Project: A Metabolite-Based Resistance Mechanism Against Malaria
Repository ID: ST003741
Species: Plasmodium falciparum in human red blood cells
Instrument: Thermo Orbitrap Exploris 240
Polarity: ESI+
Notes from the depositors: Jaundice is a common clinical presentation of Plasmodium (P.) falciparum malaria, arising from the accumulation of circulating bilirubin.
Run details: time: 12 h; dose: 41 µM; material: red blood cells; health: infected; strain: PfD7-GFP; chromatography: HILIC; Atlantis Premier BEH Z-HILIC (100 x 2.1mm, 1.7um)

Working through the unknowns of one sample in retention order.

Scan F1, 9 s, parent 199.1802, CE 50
53.327 24
74.096 100 = C4H12N+
194.777 25
ID: C11H23N2O+; most likely C11H22N2O as [M+H]+. No structure assigned. A better scan would help confirm this. Estimated probability 0.84.
Candidates for C11H22N2O [M+H]+, with the chance of each: 0.35 3-cyclohexyl-1,1-diethylurea, CCN(CC)C(=O)NC1CCCCC1; 0.65 not listed

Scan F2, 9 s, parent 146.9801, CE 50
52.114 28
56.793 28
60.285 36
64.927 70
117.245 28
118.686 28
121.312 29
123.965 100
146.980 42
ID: Reads as inorganic or metal-containing ion. Estimated probability 0.80.

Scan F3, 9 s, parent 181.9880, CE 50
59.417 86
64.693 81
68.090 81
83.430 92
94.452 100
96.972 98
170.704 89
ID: Reads as inorganic or metal-containing ion. A better scan would help confirm this. Estimated probability 0.78. The spectrum may be mixed.

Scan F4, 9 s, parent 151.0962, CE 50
45.033 100 = C2H5O+
52.767 42
144.571 44
ID: Likely Triethylene glycol, OCCOCCOCCO (C6H14O4, [M+H]+). Class: Organooxygen compounds. A better scan would help confirm this. Estimated probability 0.72.
Candidates for C6H14O4 [M+H]+, with the chance of each: 0.72 Triethylene glycol, OCCOCCOCCO; 0.28 not listed

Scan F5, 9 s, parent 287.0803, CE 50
53.012 14
57.034 16 = C3H5O+
81.070 23 = C6H9+
97.005 45 = CH6O3P+
99.081 37 = C6H11O+
111.021 20 = C2H8O3P+
135.022 22
177.068 100 = C7H14O3P+
180.080 79
181.088 32
ID: Ion formula probably C9H21O6P2+. Estimated probability 0.70.
Candidates for C9H20O6P2 [M+H]+, with the chance of each: 0.37 CCC1(COP(C)(=O)OC)COP(C)(=O)OC1; 0.63 not listed

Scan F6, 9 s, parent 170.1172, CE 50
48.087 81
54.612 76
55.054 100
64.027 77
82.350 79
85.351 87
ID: Ion formula C9H16NO2+; adduct and structure open. Much of the strong signal is not assigned to this ion.

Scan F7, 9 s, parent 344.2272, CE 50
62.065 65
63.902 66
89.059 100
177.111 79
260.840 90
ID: Tentatively heptaethylene glycol, OCCOCCOCCOCCOCCOCCOCCO (C14H30O8, [M+NH4]+). Much of the strong signal is not assigned to this ion.

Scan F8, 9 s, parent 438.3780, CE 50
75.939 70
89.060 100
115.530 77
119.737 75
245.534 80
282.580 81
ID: Ion formula probably C23H52NO6+. A better scan would help confirm this. Much of the strong signal is not assigned to this ion.

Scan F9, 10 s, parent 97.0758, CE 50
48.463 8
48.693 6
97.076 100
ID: Ion formula probably C5H9N2+. A better scan would help confirm this.

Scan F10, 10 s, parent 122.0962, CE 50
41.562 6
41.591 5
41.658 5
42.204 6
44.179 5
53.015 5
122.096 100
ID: Ion formula probably C8H12N+. This ion alone may not settle the call.

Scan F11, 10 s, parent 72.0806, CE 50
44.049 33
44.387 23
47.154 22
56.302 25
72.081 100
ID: Ion formula C4H10N+; adduct and structure open. A better scan would help confirm this.

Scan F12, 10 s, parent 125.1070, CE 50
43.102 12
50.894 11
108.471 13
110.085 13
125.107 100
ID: Ion formula C7H13N2+; adduct and structure open. A better scan would help confirm this.

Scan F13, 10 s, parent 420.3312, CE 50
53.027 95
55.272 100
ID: Ion formula probably C22H46NO6+. A better scan would help confirm this. Much of the strong signal is not assigned to this ion.

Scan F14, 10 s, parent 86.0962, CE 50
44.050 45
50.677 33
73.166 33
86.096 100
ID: Ion formula C5H12N+; adduct and structure open. Possibly formed in the source.

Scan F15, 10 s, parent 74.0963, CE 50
46.065 11 = C2H8N+ loss of C2H4
57.070 2 = C4H9+ loss of NH3
74.096 100 = precursor
ID: Ion formula C4H12N+; adduct and structure open. Class: Organonitrogen compounds. Possibly formed in the source. Estimated probability 1.00.

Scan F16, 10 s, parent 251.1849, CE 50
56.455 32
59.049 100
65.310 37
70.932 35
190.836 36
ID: Ion formula probably C12H27O5+. Much of the strong signal is not assigned to this ion.

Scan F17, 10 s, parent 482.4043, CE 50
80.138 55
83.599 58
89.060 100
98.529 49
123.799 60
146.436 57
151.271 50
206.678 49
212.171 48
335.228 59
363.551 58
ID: Ion formula C25H56NO7+; adduct and structure open. A better scan would help confirm this. Much of the strong signal is not assigned to this ion.

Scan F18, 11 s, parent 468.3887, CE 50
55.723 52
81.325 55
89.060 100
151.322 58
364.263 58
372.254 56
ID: Ion formula probably C24H54NO7+. A better scan would help confirm this. Much of the strong signal is not assigned to this ion.

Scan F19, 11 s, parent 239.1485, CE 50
59.923 10
63.252 10
68.674 12
89.060 100 = C4H9O2+
97.282 10
133.086 22 = C6H13O3+
195.491 10
ID: Tentatively pentaethylene glycol, OCCOCCOCCOCCOCCO (C10H22O6, [M+H]+). Estimated probability 0.59.
Candidates for C10H22O6 [M+H]+, with the chance of each: 0.59 pentaethylene glycol, OCCOCCOCCOCCOCCO; 0.41 not listed

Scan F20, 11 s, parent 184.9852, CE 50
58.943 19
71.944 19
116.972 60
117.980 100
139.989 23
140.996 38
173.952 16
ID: Reads as inorganic or metal-containing ion. Estimated probability 0.80.

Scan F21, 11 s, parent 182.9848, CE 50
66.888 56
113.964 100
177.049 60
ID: Reads as inorganic or metal-containing ion. A better scan would help confirm this. Estimated probability 0.78.

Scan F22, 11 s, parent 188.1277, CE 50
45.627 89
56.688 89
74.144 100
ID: Ion formula probably C9H18NO3+. A better scan would help confirm this. Much of the strong signal is not assigned to this ion.

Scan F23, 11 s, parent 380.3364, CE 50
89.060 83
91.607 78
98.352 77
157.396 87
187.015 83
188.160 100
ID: Ion formula probably C20H46NO5+. A better scan would help confirm this. Much of the strong signal is not assigned to this ion.

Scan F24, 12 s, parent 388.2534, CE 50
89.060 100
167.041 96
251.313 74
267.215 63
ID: Likely Octaethylene glycol, OCCOCCOCCOCCOCCOCCOCCOCCO (C16H34O9, [M+NH4]+).

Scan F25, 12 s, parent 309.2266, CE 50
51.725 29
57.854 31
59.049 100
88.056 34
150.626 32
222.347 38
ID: Ion formula C15H33O6+; adduct and structure open. A better scan would help confirm this. Much of the strong signal is not assigned to this ion.

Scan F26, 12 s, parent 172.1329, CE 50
67.054 94 = C5H7+
77.696 25
109.101 100 = C8H13+ loss of CH5NO2
146.844 27
ID: Ion formula C9H18NO2+; adduct and structure open. Estimated probability 0.99.

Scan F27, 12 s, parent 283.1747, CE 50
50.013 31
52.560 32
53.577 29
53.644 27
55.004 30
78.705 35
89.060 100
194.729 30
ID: Ion formula C12H27O7+; adduct and structure open. Much of the strong signal is not assigned to this ion.

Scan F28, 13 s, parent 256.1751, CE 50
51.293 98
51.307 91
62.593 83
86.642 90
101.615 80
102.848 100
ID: Ion formula probably C10H26NO6+. This ion alone may not settle the call. Much of the strong signal is not assigned to this ion.

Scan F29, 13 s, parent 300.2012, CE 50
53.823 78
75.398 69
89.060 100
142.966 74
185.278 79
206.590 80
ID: Ion formula C12H30NO7+; adduct and structure open. A better scan would help confirm this. Much of the strong signal is not assigned to this ion.
